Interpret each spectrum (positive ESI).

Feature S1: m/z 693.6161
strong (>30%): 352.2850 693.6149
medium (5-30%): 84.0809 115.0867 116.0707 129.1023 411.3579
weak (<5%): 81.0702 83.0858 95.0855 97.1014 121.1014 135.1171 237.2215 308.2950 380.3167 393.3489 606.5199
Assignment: C42H81N2O5+; most likely C42H80N2O5 as [M+H]+. No structure assigned. Class: Carboxylic acids and derivatives. Estimated probability 0.90. Retention time: 12.3 min.
Peaks:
  81.0702 C6H9+
  83.0858 C6H11+
  84.0809 C5H10N+
  95.0855 C7H11+
  97.1014 C7H13+
  115.0867 C5H11N2O+
  116.0707 C5H10NO2+
  121.1014 C9H13+
  129.1023 C6H13N2O+
  135.1171 C10H15+
  237.2215 C16H29O+
  308.2950 C20H38NO+
  352.2850 C21H38NO3+
  380.3167 C23H42NO3+
  393.3489 C24H45N2O2+
  411.3579 C24H47N2O3+
  693.6149 precursor
Candidates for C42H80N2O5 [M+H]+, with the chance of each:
  0.14 CCCCCCCCC=CCCCCCCCC(=O)OC(CCCCCCCCCC)CCCCCCCC(=O)NC(CCCN)C(=O)O
  0.07 CCCCCCCCC=CCCCCCCCC(=O)OC(CCCCCCCCCCCCCCCC)CC(=O)NC(CCCN)C(=O)O (in silico)
  0.05 CCCCCCCCCCCCCCCC(CC(=O)NC(CCCN)C(=O)O)OC(=O)CCCCCCCCCC1CC1CCCCCC
  0.74 not listed

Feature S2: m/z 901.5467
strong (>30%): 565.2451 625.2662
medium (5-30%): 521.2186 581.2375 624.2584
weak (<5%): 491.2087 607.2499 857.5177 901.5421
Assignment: C55H73N4O7+; most likely C55H72N4O7 as [M+H]+. No structure assigned. A better scan would help confirm this. Estimated probability 0.74. Retention time: 11.9 min.
Peaks:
  521.2186 C31H29N4O4+
  565.2451 C33H33N4O5+
  581.2375 C33H33N4O6+
  624.2584 C35H36N4O7+•
  625.2662 C35H37N4O7+
  901.5421 precursor
Candidates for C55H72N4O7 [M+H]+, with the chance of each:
  0.25 C=Cc1c(C)c2cc3nc(c4c5[nH]c(cc6nc(cc1[nH]2)C(C=O)=C6CC)c(C)c5C(=O)C4(O)C(=O)OC)C(CCC(=O)OCC=C(C)CCCC(C)CCCC(C)CCCC(C)C)C3C
  0.75 not listed

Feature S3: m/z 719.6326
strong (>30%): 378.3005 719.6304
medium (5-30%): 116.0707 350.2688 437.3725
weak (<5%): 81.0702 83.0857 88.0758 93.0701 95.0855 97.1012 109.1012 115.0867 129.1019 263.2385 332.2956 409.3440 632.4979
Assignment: Ion formula probably C44H83N2O5+. Estimated probability 0.52. Retention time: 11.9 min.
Peaks:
  81.0702 C6H9+
  83.0857 C6H11+
  88.0758 C4H10NO+
  93.0701 C7H9+
  95.0855 C7H11+
  97.1012 C7H13+
  109.1012 C8H13+
  115.0867 C5H11N2O+
  116.0707 C5H10NO2+
  129.1019 C6H13N2O+
  350.2688 C21H36NO3+
  378.3005 C23H40NO3+
  409.3440 C24H45N2O3+
  437.3725 C26H49N2O3+
  719.6304 precursor

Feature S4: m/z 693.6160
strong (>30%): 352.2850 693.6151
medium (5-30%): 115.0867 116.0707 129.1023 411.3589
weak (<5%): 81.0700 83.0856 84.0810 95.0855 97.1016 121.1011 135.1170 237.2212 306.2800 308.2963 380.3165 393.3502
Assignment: C42H81N2O5+; most likely C42H80N2O5 as [M+H]+. No structure assigned. Class: Carboxylic acids and derivatives. A better scan would help confirm this. Estimated probability 0.81. Retention time: 12.0 min.
Peaks:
  81.0700 C6H9+
  83.0856 C6H11+
  84.0810 C5H10N+
  95.0855 C7H11+
  97.1016 C7H13+
  115.0867 C5H11N2O+
  116.0707 C5H10NO2+
  121.1011 C9H13+
  129.1023 C6H13N2O+
  237.2212 C16H29O+
  308.2963 C20H38NO+
  352.2850 C21H38NO3+
  380.3165 C23H42NO3+
  411.3589 C24H47N2O3+
  693.6151 precursor
Candidates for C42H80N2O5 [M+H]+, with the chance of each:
  0.10 CCCCCCCCC=CCCCCCCCC(=O)OC(CCCCCCCCCC)CCCCCCCC(=O)NC(CCCN)C(=O)O
  0.05 CCCCCCCCC=CCCCCCCCC(=O)OC(CCCCCCCCCCCCCCCC)CC(=O)NC(CCCN)C(=O)O (in silico)
  0.03 CCCCCCCCCCCCCCCC(CC(=O)NC(CCCN)C(=O)O)OC(=O)CCCCCCCCCC1CC1CCCCCC
  0.82 not listed

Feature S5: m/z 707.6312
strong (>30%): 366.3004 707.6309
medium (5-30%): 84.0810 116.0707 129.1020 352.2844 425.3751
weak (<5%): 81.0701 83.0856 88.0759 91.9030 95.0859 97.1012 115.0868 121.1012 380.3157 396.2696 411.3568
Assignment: Tentative formulas, best first: C43H83N2O5+, score 0.51. Under C43H83N2O5+: fragments: 425.3751 C25H49N2O3+, 411.3568 C24H47N2O3+, 380.3157 C23H42NO3+, 366.3004 C22H40NO3+, 352.2844 C21H38NO3+, 129.1020 C6H13N2O+, 121.1012 C9H13+, 116.0707 C5H10NO2+, 115.0868 C5H11N2O+, 97.1012 C7H13+, 95.0859 C7H11+, 88.0759 C4H10NO+, 84.0810 C5H10N+, 83.0856 C6H11+, 81.0701 C6H9+. Retention time: 11.9 min.

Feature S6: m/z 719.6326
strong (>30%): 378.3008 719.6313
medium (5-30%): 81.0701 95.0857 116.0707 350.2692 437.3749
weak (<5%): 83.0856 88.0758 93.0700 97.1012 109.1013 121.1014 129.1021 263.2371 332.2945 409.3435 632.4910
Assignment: Ion formula probably C44H83N2O5+. Estimated probability 0.52. Retention time: 12.2 min.
Peaks:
  81.0701 C6H9+
  83.0856 C6H11+
  93.0700 C7H9+
  95.0857 C7H11+
  97.1012 C7H13+
  109.1013 C8H13+
  116.0707 C5H10NO2+
  121.1014 C9H13+
  129.1021 C6H13N2O+
  263.2371 C18H31O+
  332.2945 C22H38NO+
  350.2692 C21H36NO3+
  378.3008 C23H40NO3+
  437.3749 C26H49N2O3+
  719.6313 precursor

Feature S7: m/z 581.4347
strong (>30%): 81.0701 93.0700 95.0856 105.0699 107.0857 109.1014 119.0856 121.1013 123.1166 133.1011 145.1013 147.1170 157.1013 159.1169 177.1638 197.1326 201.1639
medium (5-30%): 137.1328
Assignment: C41H57O2+; most likely C41H56O2 as [M+H]+. No structure assigned. Estimated probability 0.72. Retention time: 11.9 min.
Peaks:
  81.0701 C6H9+
  93.0700 C7H9+
  95.0856 C7H11+
  105.0699 C8H9+
  107.0857 C8H11+
  109.1014 C8H13+
  119.0856 C9H11+
  121.1013 C9H13+
  123.1166 C9H15+
  133.1011 C10H13+
  137.1328 C10H17+
  145.1013 C11H13+
  147.1170 C11H15+
  157.1013 C12H13+
  159.1169 C12H15+
  177.1638 C13H21+
  197.1326 C15H17+
  201.1639 C15H21+

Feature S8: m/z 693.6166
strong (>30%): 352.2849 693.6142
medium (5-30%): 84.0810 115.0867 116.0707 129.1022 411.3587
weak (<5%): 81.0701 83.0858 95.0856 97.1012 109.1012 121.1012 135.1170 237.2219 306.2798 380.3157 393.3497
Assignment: C42H81N2O5+; most likely C42H80N2O5 as [M+H]+. No structure assigned. Class: Carboxylic acids and derivatives. Estimated probability 0.89. Retention time: 11.9 min.
Peaks:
  81.0701 C6H9+
  83.0858 C6H11+
  84.0810 C5H10N+
  95.0856 C7H11+
  97.1012 C7H13+
  115.0867 C5H11N2O+
  116.0707 C5H10NO2+
  121.1012 C9H13+
  129.1022 C6H13N2O+
  237.2219 C16H29O+
  306.2798 C20H36NO+
  352.2849 C21H38NO3+
  393.3497 C24H45N2O2+
  411.3587 C24H47N2O3+
  693.6142 precursor
Candidates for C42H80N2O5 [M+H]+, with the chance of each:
  0.14 CCCCCCCCC=CCCCCCCCC(=O)OC(CCCCCCCCCC)CCCCCCCC(=O)NC(CCCN)C(=O)O
  0.07 CCCCCCCCC=CCCCCCCCC(=O)OC(CCCCCCCCCCCCCCCC)CC(=O)NC(CCCN)C(=O)O (in silico)
  0.05 CCCCCCCCCCCCCCCC(CC(=O)NC(CCCN)C(=O)O)OC(=O)CCCCCCCCCC1CC1CCCCCC
  0.74 not listed

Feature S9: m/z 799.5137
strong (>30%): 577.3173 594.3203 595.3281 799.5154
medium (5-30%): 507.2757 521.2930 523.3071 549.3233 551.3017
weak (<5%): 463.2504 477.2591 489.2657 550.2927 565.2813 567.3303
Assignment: Ion formula probably C51H67N4O4+. Estimated probability 0.60. Retention time: 11.9 min.
Peaks:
  463.2504 C30H31N4O+
  489.2657 C32H33N4O+
  507.2757 C32H35N4O2+
  523.3071 C33H39N4O2+
  549.3233 C35H41N4O2+
  551.3017 C34H39N4O3+
  577.3173 C36H41N4O3+
  594.3203 C36H42N4O4+•
  595.3281 C36H43N4O4+
  799.5154 precursor
Candidates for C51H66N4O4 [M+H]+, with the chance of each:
  0.12 CCCC1=C(C)c2cc3[nH]c(c(C)c4nc(c5c6[nH]c(cc1n2)c(CC)c6C(=O)C5)C(CCC(=O)OCC=C(C)CCC=C(C)CCC=C(C)C)C4C)c(C)c3C(C)O
  0.09 CCC1=C2C=C3N=C(C=C4N=C(C=C5NC(=C6CC(O)=C1C6=N2)C(CCC(=O)OCC=C(C)CCC=C(C)CCC=C(C)C)C5C)C(C)=C4C(C)O)C(C)=C3CC(C)C
  0.79 not listed

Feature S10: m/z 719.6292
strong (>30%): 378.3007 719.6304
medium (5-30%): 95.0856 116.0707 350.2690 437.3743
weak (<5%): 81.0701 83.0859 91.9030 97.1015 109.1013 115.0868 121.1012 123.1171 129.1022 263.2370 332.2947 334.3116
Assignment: Ion formula probably C44H83N2O5+. Estimated probability 0.52. Retention time: 11.9 min.
Peaks:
  81.0701 C6H9+
  83.0859 C6H11+
  95.0856 C7H11+
  97.1015 C7H13+
  109.1013 C8H13+
  115.0868 C5H11N2O+
  116.0707 C5H10NO2+
  121.1012 C9H13+
  129.1022 C6H13N2O+
  332.2947 C22H38NO+
  350.2690 C21H36NO3+
  378.3007 C23H40NO3+
  437.3743 C26H49N2O3+
  719.6304 precursor

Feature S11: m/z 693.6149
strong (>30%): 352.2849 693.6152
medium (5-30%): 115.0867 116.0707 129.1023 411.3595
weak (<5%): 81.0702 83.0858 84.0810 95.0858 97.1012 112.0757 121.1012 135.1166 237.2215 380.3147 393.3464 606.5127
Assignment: C42H81N2O5+; most likely C42H80N2O5 as [M+H]+. No structure assigned. Class: Carboxylic acids and derivatives. Estimated probability 0.82. Retention time: 12.1 min.
Peaks:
  81.0702 C6H9+
  83.0858 C6H11+
  84.0810 C5H10N+
  95.0858 C7H11+
  97.1012 C7H13+
  112.0757 C6H10NO+
  115.0867 C5H11N2O+
  116.0707 C5H10NO2+
  121.1012 C9H13+
  129.1023 C6H13N2O+
  135.1166 C10H15+
  237.2215 C16H29O+
  352.2849 C21H38NO3+
  380.3147 C23H42NO3+
  393.3464 C24H45N2O2+
  411.3595 C24H47N2O3+
  693.6152 precursor
Candidates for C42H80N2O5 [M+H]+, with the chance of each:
  0.06 CCCCCCCCC=CCCCCCCCC(=O)OC(CCCCCCCCCC)CCCCCCCC(=O)NC(CCCN)C(=O)O
  0.06 CCCCCCCCCCCCCCCC(CC(=O)NC(CCCN)C(=O)O)OC(=O)CCCCCCCCCC1CC1CCCCCC
  0.04 CCCCCCCCCC=CCCCCCCCC(=O)OC(CCCCCCCCC)CCCCCCCC(=O)NC(CCCN)C(=O)O
  0.84 not listed

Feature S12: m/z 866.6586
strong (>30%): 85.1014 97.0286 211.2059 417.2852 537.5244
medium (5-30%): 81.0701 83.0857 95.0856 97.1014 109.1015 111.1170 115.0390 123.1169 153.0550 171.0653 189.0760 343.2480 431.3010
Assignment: C46H92NO13+; most likely C46H88O13 as [M+NH4]+. No structure assigned. Class: Glycerolipids. Estimated probability 0.79. Retention time: 12.3 min.
Peaks:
  81.0701 C6H9+
  83.0857 C6H11+
  85.1014 C6H13+
  95.0856 C7H11+
  97.0286 C5H5O2+
  97.1014 C7H13+
  109.1015 C8H13+
  111.1170 C8H15+
  115.0390 C5H7O3+
  123.1169 C9H15+
  153.0550 C8H9O3+
  171.0653 C8H11O4+
  189.0760 C8H13O5+
  211.2059 C14H27O+
  343.2480 C19H35O5+
  417.2852 C22H41O7+
  431.3010 C23H43O7+
  537.5244 C35H69O3+

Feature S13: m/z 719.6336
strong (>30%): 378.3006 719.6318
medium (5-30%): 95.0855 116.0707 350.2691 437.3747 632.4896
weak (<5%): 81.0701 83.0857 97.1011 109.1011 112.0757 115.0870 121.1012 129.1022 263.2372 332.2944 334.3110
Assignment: Ion formula probably C44H83N2O5+. Estimated probability 0.52. Retention time: 12.1 min.
Peaks:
  81.0701 C6H9+
  83.0857 C6H11+
  95.0855 C7H11+
  97.1011 C7H13+
  109.1011 C8H13+
  112.0757 C6H10NO+
  115.0870 C5H11N2O+
  116.0707 C5H10NO2+
  121.1012 C9H13+
  129.1022 C6H13N2O+
  263.2372 C18H31O+
  332.2944 C22H38NO+
  334.3110 C22H40NO+
  350.2691 C21H36NO3+
  378.3006 C23H40NO3+
  437.3747 C26H49N2O3+
  719.6318 precursor

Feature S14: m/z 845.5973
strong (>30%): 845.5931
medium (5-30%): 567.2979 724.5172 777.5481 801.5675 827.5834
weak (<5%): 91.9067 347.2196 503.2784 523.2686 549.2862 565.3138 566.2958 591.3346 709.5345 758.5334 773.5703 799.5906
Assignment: Precursor loses CH2O2 to 799.5906. Retention time: 12.0 min.

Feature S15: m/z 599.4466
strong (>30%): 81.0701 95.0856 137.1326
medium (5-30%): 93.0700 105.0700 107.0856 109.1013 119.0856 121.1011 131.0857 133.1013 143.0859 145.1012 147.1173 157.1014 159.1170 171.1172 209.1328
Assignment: Tentative formulas, best first: C41H59O3+, score 0.83. Top candidate: [M+H]+ of C41H58O3. Under C41H59O3+: main product ions: 209.1328 C16H17+, 171.1172 C13H15+, 159.1170 C12H15+, 157.1014 C12H13+, 147.1173 C11H15+, 145.1012 C11H13+, 143.0859 C11H11+, 137.1326 C10H17+, 133.1013 C10H13+, 131.0857 C10H11+, 121.1011 C9H13+, 119.0856 C9H11+, 109.1013 C8H13+, 107.0856 C8H11+, 105.0700 C8H9+, 95.0856 C7H11+, 93.0700 C7H9+, 81.0701 C6H9+. Retention time: 12.1 min.

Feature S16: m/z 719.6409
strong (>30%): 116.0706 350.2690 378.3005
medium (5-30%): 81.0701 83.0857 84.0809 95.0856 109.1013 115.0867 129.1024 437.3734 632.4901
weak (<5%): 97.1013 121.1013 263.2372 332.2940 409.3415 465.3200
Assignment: Small ions: 129.1024 C6H13N2O+, 116.0706 C5H10NO2+, 115.0867 C5H11N2O+, 109.1013 C8H13+, 95.0856 C7H11+, 84.0809 C5H10N+, 83.0857 C6H11+, 81.0701 C6H9+. Retention time: 12.3 min.

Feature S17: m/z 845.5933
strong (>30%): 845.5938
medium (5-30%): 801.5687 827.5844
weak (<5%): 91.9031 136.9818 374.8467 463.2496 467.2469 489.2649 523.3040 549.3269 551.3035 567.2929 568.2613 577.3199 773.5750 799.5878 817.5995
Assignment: Precursor loses H2O to 827.5844, CO to 817.5995, CH2O2 to 799.5878. Retention time: 12.3 min.

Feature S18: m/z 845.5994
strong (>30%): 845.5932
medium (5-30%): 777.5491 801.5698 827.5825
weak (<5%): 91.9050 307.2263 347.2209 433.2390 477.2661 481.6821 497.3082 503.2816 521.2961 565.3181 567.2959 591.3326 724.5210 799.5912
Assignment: Ion formula probably C54H77N4O4+. Estimated probability 0.57. Retention time: 12.0 min.
Peaks:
  307.2263 C19H31O3+
  477.2661 C31H33N4O+
  497.3082 C37H39N+•
  503.2816 C33H35N4O+
  565.3181 C35H41N4O3+
  567.2959 C34H39N4O4+
  591.3326 C37H43N4O3+
  724.5210 C50H66N3O+ (C4H11NO3 lost)
  777.5491 C53H69N4O+ (CH8O3 lost)
  799.5912 C53H75N4O2+ (CH2O2 lost)
  801.5698 C52H73N4O3+ (C2H4O lost)
  827.5825 C54H75N4O3+ (H2O lost)
  845.5932 precursor

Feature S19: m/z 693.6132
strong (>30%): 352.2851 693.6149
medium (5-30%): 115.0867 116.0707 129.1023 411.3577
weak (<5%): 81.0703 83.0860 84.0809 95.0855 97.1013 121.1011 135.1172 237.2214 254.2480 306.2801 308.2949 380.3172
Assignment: C42H81N2O5+; most likely C42H80N2O5 as [M+H]+. No structure assigned. Class: Carboxylic acids and derivatives. A better scan would help confirm this. Estimated probability 0.85. Retention time: 11.9 min.
Peaks:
  81.0703 C6H9+
  83.0860 C6H11+
  84.0809 C5H10N+
  95.0855 C7H11+
  97.1013 C7H13+
  115.0867 C5H11N2O+
  116.0707 C5H10NO2+
  121.1011 C9H13+
  129.1023 C6H13N2O+
  135.1172 C10H15+
  237.2214 C16H29O+
  306.2801 C20H36NO+
  352.2851 C21H38NO3+
  380.3172 C23H42NO3+
  411.3577 C24H47N2O3+
  693.6149 precursor
Candidates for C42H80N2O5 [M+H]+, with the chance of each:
  0.12 CCCCCCCCC=CCCCCCCCC(=O)OC(CCCCCCCCCC)CCCCCCCC(=O)NC(CCCN)C(=O)O
  0.05 CCCCCCCCC=CCCCCCCCC(=O)OC(CCCCCCCCCCCCCCCC)CC(=O)NC(CCCN)C(=O)O (in silico)
  0.04 CCCCCCCCCCCCCCCC(CC(=O)NC(CCCN)C(=O)O)OC(=O)CCCCCCCCCC1CC1CCCCCC
  0.79 not listed

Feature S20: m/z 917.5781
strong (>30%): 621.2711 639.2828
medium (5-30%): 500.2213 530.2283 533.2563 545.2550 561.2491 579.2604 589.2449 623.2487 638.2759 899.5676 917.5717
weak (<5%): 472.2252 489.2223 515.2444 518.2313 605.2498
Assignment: Ion formula probably C56H77N4O7+. Estimated probability 0.53. Retention time: 12.2 min.
Peaks:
  500.2213 C34H30NO3+
  530.2283 C30H32N3O6+
  533.2563 C33H33N4O3+
  561.2491 C34H33N4O4+
  579.2604 C34H35N4O5+
  589.2449 C35H33N4O5+
  621.2711 C36H37N4O6+
  623.2487 C35H35N4O7+
  638.2759 C36H38N4O7+•
  639.2828 C36H39N4O7+
  899.5676 C56H75N4O6+ (H2O lost)
  917.5717 precursor

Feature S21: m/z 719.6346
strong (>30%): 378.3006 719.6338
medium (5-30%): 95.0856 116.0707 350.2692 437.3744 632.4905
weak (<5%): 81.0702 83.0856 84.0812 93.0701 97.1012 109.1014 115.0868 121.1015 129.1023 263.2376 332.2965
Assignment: Ion formula probably C44H83N2O5+. Estimated probability 0.52. Retention time: 12.3 min.
Peaks:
  81.0702 C6H9+
  83.0856 C6H11+
  84.0812 C5H10N+
  93.0701 C7H9+
  95.0856 C7H11+
  97.1012 C7H13+
  109.1014 C8H13+
  115.0868 C5H11N2O+
  116.0707 C5H10NO2+
  121.1015 C9H13+
  129.1023 C6H13N2O+
  263.2376 C18H31O+
  332.2965 C22H38NO+
  350.2692 C21H36NO3+
  378.3006 C23H40NO3+
  437.3744 C26H49N2O3+
  719.6338 precursor

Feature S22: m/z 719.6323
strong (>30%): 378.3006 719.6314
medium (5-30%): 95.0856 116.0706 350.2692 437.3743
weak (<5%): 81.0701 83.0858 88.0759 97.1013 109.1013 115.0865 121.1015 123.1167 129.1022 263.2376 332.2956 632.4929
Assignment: Ion formula probably C44H83N2O5+. Estimated probability 0.52. Retention time: 12.0 min.
Peaks:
  81.0701 C6H9+
  83.0858 C6H11+
  95.0856 C7H11+
  97.1013 C7H13+
  109.1013 C8H13+
  115.0865 C5H11N2O+
  116.0706 C5H10NO2+
  121.1015 C9H13+
  129.1022 C6H13N2O+
  263.2376 C18H31O+
  332.2956 C22H38NO+
  350.2692 C21H36NO3+
  378.3006 C23H40NO3+
  437.3743 C26H49N2O3+
  719.6314 precursor

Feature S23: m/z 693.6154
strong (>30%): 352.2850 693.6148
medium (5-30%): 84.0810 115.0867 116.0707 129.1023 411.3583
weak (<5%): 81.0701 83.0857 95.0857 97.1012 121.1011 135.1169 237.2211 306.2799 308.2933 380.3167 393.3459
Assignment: C42H81N2O5+; most likely C42H80N2O5 as [M+H]+. No structure assigned. Class: Carboxylic acids and derivatives. A better scan would help confirm this. Estimated probability 0.79. Retention time: 12.2 min.
Peaks:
  81.0701 C6H9+
  83.0857 C6H11+
  84.0810 C5H10N+
  95.0857 C7H11+
  97.1012 C7H13+
  115.0867 C5H11N2O+
  116.0707 C5H10NO2+
  121.1011 C9H13+
  129.1023 C6H13N2O+
  135.1169 C10H15+
  237.2211 C16H29O+
  306.2799 C20H36NO+
  352.2850 C21H38NO3+
  411.3583 C24H47N2O3+
  693.6148 precursor
Candidates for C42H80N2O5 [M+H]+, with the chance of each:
  0.10 CCCCCCCCC=CCCCCCCCC(=O)OC(CCCCCCCCCC)CCCCCCCC(=O)NC(CCCN)C(=O)O
  0.05 CCCCCCCCC=CCCCCCCCC(=O)OC(CCCCCCCCCCCCCCCC)CC(=O)NC(CCCN)C(=O)O (in silico)
  0.03 CCCCCCCCCCCCCCCC(CC(=O)NC(CCCN)C(=O)O)OC(=O)CCCCCCCCCC1CC1CCCCCC
  0.82 not listed

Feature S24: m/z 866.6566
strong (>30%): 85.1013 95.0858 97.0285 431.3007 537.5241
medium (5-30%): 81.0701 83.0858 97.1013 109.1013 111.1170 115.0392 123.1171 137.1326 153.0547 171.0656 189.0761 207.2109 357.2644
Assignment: Small ions: 153.0547 C8H9O3+, 137.1326 C10H17+, 123.1171 C9H15+, 115.0392 C5H7O3+, 111.1170 C8H15+, 109.1013 C8H13+, 97.1013 C7H13+, 97.0285 C5H5O2+, 95.0858 C7H11+, 85.1013 C6H13+, 83.0858 C6H11+, 81.0701 C6H9+. Retention time: 12.0 min.

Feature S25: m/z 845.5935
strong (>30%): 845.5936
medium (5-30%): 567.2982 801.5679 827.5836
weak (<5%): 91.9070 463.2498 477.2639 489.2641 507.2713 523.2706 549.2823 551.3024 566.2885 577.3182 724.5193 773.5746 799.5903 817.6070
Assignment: Ion formula probably C54H77N4O4+. Estimated probability 0.57. Retention time: 12.2 min.
Peaks:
  463.2498 C30H31N4O+
  477.2639 C31H33N4O+
  489.2641 C32H33N4O+
  523.2706 C32H35N4O3+
  551.3024 C34H39N4O3+
  566.2885 C34H38N4O4+•
  567.2982 C34H39N4O4+
  577.3182 C36H41N4O3+
  724.5193 C50H66N3O+ (C4H11NO3 lost)
  773.5746 C51H73N4O2+ (C3H4O2 lost)
  799.5903 C53H75N4O2+ (CH2O2 lost)
  801.5679 C52H73N4O3+ (C2H4O lost)
  827.5836 C54H75N4O3+ (H2O lost)
  845.5936 precursor

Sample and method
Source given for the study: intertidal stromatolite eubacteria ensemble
MS platform: Q Exactive
Preparation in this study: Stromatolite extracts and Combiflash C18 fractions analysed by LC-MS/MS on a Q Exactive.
This injection: setting: intertidal pool; flag: 10; material: stromatolite
Dataset: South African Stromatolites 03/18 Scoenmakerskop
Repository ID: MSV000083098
